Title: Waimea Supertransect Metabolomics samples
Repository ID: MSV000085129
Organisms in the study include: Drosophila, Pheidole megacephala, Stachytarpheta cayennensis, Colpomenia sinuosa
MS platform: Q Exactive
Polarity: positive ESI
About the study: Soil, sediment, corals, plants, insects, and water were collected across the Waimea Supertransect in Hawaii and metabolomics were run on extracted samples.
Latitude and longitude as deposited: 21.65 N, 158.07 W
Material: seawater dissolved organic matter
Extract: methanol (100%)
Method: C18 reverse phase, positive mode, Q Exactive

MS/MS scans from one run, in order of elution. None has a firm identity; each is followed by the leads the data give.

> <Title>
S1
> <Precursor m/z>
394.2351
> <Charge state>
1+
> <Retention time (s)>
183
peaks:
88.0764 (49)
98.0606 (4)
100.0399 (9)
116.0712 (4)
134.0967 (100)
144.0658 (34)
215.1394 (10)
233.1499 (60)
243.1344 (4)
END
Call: Ion formula probably C20H32N3O5+. (p = 0.51).
Fragment ions: 243.1344: C11H19N2O4+ | 233.1499: C10H21N2O4+ | 215.1394: C10H19N2O3+ | 144.0658: C6H10NO3+ | 134.0967: C9H12N+ | 116.0712: C5H10NO2+ | 100.0399: C4H6NO2+ | 98.0606: C5H8NO+ | 88.0764: C4H10NO+

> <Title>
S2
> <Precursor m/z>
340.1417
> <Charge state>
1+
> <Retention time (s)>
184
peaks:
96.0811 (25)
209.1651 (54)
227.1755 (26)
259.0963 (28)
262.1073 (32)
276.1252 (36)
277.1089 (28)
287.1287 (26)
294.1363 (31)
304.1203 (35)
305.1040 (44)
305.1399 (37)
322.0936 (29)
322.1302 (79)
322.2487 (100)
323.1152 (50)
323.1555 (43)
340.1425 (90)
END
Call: Losses from the precursor: NH3 to 323.1152, CH2O2 to 294.1363. Fragments with one fitting formula: 96.0811 C6H10N+. Formula: undetermined. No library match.

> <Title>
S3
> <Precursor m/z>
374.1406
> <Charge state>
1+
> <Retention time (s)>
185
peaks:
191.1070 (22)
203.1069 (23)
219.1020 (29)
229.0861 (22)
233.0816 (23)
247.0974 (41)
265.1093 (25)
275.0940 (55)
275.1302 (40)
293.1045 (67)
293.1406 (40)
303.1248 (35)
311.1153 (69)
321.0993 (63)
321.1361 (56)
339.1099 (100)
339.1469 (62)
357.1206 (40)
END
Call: Reads as calcium adduct ion (CaC16H29NO4Cl+). (p = 0.71)

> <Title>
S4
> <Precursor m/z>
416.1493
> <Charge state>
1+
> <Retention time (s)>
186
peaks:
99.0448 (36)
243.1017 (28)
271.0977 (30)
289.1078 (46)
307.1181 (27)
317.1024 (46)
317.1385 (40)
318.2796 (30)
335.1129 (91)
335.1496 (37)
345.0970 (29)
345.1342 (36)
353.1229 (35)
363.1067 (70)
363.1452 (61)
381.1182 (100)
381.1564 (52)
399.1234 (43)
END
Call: Losses from the precursor: NH3 to 399.1234. Fragments with one fitting formula: 99.0448 C5H7O2+. Formula: undetermined. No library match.

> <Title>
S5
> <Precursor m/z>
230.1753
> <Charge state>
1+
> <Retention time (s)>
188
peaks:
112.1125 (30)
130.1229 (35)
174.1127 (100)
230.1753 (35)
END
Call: Likely Icaridin, CCC(C)OC(=O)N1CCCCC1CCO (C12H23NO3, [M+H]+). Likely class: Piperidines. (p = 0.81).
Candidates for C12H23NO3 [M+H]+, with the chance of each: Icaridin, CCC(C)OC(=O)N1CCCCC1CCO, p=0.81 | not listed, p=0.19
Fragment ions: 230.1753: C12H24NO3+ (precursor) | 174.1127: C8H16NO3+ (piece *OC(=O)N1CCCCC1CCO) | 130.1229: C7H16NO+ (piece *N1CCCCC1CCO) | 112.1125: C7H14N+

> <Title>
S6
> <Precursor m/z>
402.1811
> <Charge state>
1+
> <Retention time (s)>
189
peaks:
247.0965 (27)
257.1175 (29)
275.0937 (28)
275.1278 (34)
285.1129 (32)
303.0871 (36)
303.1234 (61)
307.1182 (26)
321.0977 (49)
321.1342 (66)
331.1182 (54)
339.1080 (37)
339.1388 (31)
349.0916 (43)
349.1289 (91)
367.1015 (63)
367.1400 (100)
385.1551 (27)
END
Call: Likely metal adduct ion. (p = 0.85)

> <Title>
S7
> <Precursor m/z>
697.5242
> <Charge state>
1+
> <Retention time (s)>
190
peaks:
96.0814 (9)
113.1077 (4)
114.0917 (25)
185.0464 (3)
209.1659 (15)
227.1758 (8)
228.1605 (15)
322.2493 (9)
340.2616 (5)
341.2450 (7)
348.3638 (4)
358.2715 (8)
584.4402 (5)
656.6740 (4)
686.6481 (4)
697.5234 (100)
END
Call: Likely NCCCCCC(=O)NCCCCCC(=O)NCCCCCC(=O)NCCCCCC(=O)NCCCCCC(=O)NCCCCCC(=O)O (C36H68N6O7, [M+H]+). (p = 0.75).
Candidates for C36H68N6O7 [M+H]+, with the chance of each: NCCCCCC(=O)NCCCCCC(=O)NCCCCCC(=O)NCCCCCC(=O)NCCCCCC(=O)NCCCCCC(=O)O, p=0.75 | not listed, p=0.25
Fragment ions: 697.5234: C36H69N6O7+ (precursor) | 584.4402: C30H58N5O6+ | 358.2715: C18H36N3O4+ (piece *NCCCCCC(=O)NCCCCCC(=O)NCCCCCC(=O)O) | 348.3638: C24H46N+ | 340.2616: C18H34N3O3+ (piece *C(=O)CCCCCNC(=O)CCCCCNC(=O)CCCCCN) | 228.1605: C12H22NO3+ (piece *CCCCCC(=O)NCCCCCC(=O)O) | 227.1758: C12H23N2O2+ (piece *C(=O)CCCCCNC(=O)CCCCCN) | 209.1659: C12H21N2O+ | 185.0464: C9H5N4O+ | 114.0917: C6H12NO+ (piece *C(=O)CCCCCN) | 113.1077: C6H13N2+ | 96.0814: C6H10N+

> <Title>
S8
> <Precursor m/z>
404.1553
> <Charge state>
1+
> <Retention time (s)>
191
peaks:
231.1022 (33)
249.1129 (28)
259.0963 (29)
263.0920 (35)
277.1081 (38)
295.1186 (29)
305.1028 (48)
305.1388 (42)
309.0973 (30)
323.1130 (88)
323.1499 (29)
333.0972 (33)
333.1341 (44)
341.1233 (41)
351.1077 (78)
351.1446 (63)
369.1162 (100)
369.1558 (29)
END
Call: Likely formula C17H22O10 ([M+NH4]+, ion C17H26NO10+). (p = 0.95).
Fragment ions: 351.1077: C17H19O8+ loss of 2 H2O + NH3 | 341.1233: C16H21O8+ loss of CH5NO2 | 333.0972: C17H17O7+ loss of H9NO3 | 323.1130: C16H19O7+ loss of CH7NO3 | 309.0973: C15H17O7+ loss of C2H9NO3 | 305.1028: C16H17O6+ loss of CH9NO4 | 295.1186: C15H19O6+ | 277.1081: C15H17O5+ | 263.0920: C14H15O5+ | 249.1129: C14H17O4+ | 231.1022: C14H15O3+

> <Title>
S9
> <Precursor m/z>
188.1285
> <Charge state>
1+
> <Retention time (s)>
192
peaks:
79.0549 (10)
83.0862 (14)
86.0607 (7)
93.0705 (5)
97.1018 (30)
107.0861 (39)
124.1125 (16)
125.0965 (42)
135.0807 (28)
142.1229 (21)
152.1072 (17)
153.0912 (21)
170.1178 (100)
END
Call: [M+H]+ of C9H17NO3; best candidate, uncertain: 9-amino-9-oxononanoic acid, NC(=O)CCCCCCCC(=O)O. Likely class: Fatty Acyls. (p = 0.53).
Candidates for C9H17NO3 [M+H]+, with the chance of each: 9-amino-9-oxononanoic acid, NC(=O)CCCCCCCC(=O)O, p=0.53 | 8-amino-7-oxononanoic acid, CC(N)C(=O)CCCCCC(=O)O, p=0.07 | 8-amino-2-methyl-8-oxooctanoic acid, CC(CCCCCC(N)=O)C(=O)O, p=0.05 | not listed, p=0.35
Fragment ions: 170.1178: C9H16NO2+ loss of H2O | 153.0912: C9H13O2+ loss of H2O + NH3 | 152.1072: C9H14NO+ loss of 2 H2O | 142.1229: C8H16NO+ loss of CH2O2 | 135.0807: C9H11O+ loss of 2 H2O + NH3 | 125.0965: C8H13O+ loss of CH5NO2 | 124.1125: C8H14N+ loss of CH2O2 + H2O | 107.0861: C8H11+ loss of CH7NO3 | 97.1018: C7H13+ loss of C2H5NO3 | 93.0705: C7H9+ loss of C2H9NO3 | 86.0607: C4H8NO+ | 83.0862: C6H11+ | 79.0549: C6H7+

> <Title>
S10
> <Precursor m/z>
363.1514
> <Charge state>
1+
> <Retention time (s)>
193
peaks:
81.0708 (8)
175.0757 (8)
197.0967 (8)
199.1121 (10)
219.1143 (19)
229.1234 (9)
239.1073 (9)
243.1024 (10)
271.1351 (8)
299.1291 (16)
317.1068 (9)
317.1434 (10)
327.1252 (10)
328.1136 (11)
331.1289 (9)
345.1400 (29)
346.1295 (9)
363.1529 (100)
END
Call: Ion formula probably C22H20FN2O2+. (p = 0.57).
Candidates for C22H19FN2O2 [M+H]+, with the chance of each: Nc1cc(-c2cc(F)ccc2C(=O)O)ccc1N1CCCc2ccccc21, p=0.18 | not listed, p=0.82
Fragment ions: 363.1529: C22H20FN2O2+ (precursor) | 345.1400: C22H18FN2O+ loss of H2O | 328.1136: C22H15FNO+ loss of H2O + NH3 | 317.1434: C21H19NO2+• | 239.1073: C16H15O2+ | 229.1234: C15H17O2+ | 219.1143: C12H15N2O2+ | 199.1121: C14H15O+ | 197.0967: C14H13O+ | 175.0757: C11H11O2+ | 81.0708: C6H9+

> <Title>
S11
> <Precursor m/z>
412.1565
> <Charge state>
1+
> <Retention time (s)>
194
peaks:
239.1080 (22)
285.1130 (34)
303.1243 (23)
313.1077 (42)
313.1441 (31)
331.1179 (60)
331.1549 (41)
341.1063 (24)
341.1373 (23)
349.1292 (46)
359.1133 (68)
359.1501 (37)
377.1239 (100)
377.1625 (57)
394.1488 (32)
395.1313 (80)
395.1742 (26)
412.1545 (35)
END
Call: Reads as calcium adduct ion (CaC14H32N2O7S+). (p = 0.56)

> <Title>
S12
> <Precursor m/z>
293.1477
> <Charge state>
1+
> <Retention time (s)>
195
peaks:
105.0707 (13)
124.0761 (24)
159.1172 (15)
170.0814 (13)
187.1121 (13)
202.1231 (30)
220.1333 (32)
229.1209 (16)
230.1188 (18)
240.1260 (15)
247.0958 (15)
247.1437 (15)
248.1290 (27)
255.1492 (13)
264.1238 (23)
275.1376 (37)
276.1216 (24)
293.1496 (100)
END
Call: Ion formula probably C13H22N2NaO4+. A better scan would help confirm this. (p = 0.76).
Fragment ions: 293.1496: C13H22N2NaO4+ (precursor) | 276.1216: C13H19NNaO4+ loss of NH3 | 275.1376: C13H20N2NaO3+ loss of H2O | 247.1437: C12H20N2NaO2+ loss of CH2O2 | 247.0958: C12H16NaO4+ loss of CH6N2 | 220.1333: C13H18NO2+ loss of H4NNaO2 | 202.1231: C13H16NO+ loss of H6NNaO3 | 170.0814: C8H12NO3+ | 159.1172: C12H15+ | 124.0761: C7H10NO+ | 105.0707: C8H9+

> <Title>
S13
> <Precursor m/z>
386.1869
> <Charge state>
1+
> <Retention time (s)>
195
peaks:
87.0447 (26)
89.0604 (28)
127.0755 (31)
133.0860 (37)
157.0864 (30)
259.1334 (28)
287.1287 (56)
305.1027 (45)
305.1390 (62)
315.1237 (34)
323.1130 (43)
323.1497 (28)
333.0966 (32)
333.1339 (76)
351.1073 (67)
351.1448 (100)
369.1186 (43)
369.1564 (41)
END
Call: Reads as calcium adduct ion (CaC17H32NO6+). (p = 0.66)

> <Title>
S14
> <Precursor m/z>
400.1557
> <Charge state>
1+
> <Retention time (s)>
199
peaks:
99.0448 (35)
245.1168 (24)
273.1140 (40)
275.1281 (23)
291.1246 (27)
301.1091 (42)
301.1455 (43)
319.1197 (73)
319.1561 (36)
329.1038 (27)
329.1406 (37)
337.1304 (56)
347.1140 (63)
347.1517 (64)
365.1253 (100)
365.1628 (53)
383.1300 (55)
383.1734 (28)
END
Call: Losses from the precursor: NH3 to 383.1300. Fragments with one fitting formula: 99.0448 C5H7O2+. Formula: undetermined. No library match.

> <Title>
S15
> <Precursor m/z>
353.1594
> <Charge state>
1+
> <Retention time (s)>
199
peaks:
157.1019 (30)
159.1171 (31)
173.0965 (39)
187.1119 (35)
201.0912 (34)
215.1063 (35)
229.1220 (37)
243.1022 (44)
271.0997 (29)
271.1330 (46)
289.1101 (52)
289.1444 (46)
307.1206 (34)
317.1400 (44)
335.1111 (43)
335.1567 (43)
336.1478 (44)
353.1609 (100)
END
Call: Likely formula C18H24O7 ([M+H]+, ion C18H25O7+). (p = 0.96).
Fragment ions: 353.1609: C18H25O7+ (precursor) | 317.1400: C18H21O5+ loss of 2 H2O | 289.1444: C17H21O4+ loss of CH2O2 + H2O | 271.1330: C17H19O3+ loss of CH6O4 | 243.1022: C15H15O3+ | 201.0912: C13H13O2+ | 187.1119: C13H15O+ | 173.0965: C12H13O+ | 159.1171: C12H15+ | 157.1019: C12H13+

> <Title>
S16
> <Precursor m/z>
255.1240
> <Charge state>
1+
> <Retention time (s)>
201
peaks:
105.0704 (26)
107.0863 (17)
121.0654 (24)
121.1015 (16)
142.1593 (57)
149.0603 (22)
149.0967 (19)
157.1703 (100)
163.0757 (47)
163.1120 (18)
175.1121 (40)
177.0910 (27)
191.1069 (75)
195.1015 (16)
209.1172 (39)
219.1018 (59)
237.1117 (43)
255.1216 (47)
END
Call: Likely formula C13H18O5 ([M+H]+, ion C13H19O5+). (p = 0.79).
Fragment ions: 255.1216: C13H19O5+ (precursor) | 219.1018: C13H15O3+ loss of 2 H2O | 209.1172: C12H17O3+ loss of CH2O2 | 195.1015: C11H15O3+ loss of C2H4O2 | 191.1069: C12H15O2+ loss of CH2O2 + H2O | 177.0910: C11H13O2+ loss of C2H6O3 | 175.1121: C12H15O+ loss of CH4O4 | 163.1120: C11H15O+ loss of C2H4O4 | 163.0757: C10H11O2+ loss of C3H8O3 | 149.0967: C10H13O+ | 149.0603: C9H9O2+ | 121.1015: C9H13+ | 121.0654: C8H9O+ | 107.0863: C8H11+ | 105.0704: C8H9+

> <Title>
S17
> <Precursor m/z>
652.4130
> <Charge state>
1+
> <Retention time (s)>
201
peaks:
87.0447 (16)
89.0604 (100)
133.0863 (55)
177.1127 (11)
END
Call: Likely HO-PEG14-OH, OCCOCCOCCOCCOCCOCCOCCOCCOCCOCCOCCOCCOCCOCCO (C28H58O15, [M+NH4]+). Likely class: Organooxygen compounds. (p = 0.85).
Candidates for C28H58O15 [M+NH4]+, with the chance of each: HO-PEG14-OH, OCCOCCOCCOCCOCCOCCOCCOCCOCCOCCOCCOCCOCCOCCO, p=0.85 | not listed, p=0.15
Fragment ions: 177.1127: C8H17O4+ (piece *CCOCCOCCOCCO) | 133.0863: C6H13O3+ (piece *CCOCCOCCO) | 89.0604: C4H9O2+ (piece *CCOCCO) | 87.0447: C4H7O2+

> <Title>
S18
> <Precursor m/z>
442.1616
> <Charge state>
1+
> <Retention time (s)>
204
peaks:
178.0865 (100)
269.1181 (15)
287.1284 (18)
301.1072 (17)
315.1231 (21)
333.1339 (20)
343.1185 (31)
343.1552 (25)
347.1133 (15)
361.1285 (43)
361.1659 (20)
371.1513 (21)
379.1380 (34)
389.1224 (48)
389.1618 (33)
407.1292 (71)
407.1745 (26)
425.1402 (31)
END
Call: Formula: undetermined. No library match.

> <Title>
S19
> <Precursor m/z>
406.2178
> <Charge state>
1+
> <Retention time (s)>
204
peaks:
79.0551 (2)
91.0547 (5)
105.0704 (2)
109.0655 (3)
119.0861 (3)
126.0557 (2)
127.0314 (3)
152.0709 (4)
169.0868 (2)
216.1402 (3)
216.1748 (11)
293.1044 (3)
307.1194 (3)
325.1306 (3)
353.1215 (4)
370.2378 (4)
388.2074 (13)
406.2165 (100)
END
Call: Losses from the precursor: H2O to 388.2074. Fragments with one fitting formula: 126.0557 C6H8NO2+, 119.0861 C9H11+, 109.0655 C7H9O+, 105.0704 C8H9+, 91.0547 C7H7+, 79.0551 C6H7+. Candidate ion formulas, none certain: C19H37NO4PS+ (score 0.09, explains 76%). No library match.

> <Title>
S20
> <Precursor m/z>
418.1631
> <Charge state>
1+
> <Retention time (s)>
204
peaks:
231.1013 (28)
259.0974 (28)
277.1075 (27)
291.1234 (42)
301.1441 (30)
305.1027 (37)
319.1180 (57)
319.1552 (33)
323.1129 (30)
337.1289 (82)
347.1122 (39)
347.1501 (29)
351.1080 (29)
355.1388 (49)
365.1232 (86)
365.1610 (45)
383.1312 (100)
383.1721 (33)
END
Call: Formula: undetermined. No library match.

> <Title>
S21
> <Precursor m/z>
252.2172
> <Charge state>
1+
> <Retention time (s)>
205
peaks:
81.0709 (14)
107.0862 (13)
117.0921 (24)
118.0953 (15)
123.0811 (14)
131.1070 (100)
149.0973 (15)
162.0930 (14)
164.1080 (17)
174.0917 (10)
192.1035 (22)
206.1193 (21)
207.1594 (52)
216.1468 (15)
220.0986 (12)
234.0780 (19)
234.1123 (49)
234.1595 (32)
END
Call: Ion formula probably C12H30NO4+.

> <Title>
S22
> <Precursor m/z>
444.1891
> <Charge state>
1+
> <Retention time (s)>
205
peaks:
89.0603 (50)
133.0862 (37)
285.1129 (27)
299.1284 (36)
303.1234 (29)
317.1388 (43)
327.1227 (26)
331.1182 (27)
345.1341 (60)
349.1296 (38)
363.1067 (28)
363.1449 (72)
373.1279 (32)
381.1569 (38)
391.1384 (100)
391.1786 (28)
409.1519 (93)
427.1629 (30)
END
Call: Likely formula C20H26O10 ([M+NH4]+, ion C20H30NO10+). (p = 0.94).
Fragment ions: 427.1629: C20H27O10+ loss of NH3 | 409.1519: C20H25O9+ loss of H2O + NH3 | 381.1569: C19H25O8+ loss of CH5NO2 | 363.1449: C19H23O7+ loss of CH7NO3 | 349.1296: C18H21O7+ loss of C2H9NO3 | 345.1341: C19H21O6+ loss of CH9NO4 | 331.1182: C18H19O6+ | 317.1388: C18H21O5+ | 303.1234: C17H19O5+ | 299.1284: C18H19O4+ | 285.1129: C17H17O4+ | 133.0862: C6H13O3+ | 89.0603: C4H9O2+

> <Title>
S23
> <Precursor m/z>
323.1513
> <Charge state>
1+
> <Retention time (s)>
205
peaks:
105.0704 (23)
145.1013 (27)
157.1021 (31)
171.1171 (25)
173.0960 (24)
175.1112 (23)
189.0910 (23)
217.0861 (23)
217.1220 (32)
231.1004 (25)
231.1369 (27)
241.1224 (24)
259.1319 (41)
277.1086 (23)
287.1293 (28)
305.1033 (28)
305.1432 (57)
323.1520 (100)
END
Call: Reads as calcium adduct ion (CaC14H28O4Na+). (p = 0.54)

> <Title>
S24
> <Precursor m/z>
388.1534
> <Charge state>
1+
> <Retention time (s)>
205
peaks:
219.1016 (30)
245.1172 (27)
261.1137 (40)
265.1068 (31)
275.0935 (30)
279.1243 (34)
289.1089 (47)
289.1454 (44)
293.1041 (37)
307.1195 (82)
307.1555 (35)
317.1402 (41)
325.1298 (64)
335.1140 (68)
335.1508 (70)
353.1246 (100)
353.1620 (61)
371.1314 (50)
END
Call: Formula: undetermined. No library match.

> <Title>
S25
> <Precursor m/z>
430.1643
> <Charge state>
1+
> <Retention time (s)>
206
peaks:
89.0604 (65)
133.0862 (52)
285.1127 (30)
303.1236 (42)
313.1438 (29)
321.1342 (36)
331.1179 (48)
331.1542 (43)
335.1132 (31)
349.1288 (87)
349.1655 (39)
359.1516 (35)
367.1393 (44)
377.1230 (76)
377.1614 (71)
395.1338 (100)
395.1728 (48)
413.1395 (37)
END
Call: Losses from the precursor: NH3 to 413.1395. Fragments with one fitting formula: 89.0604 C4H9O2+. Formula: undetermined. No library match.
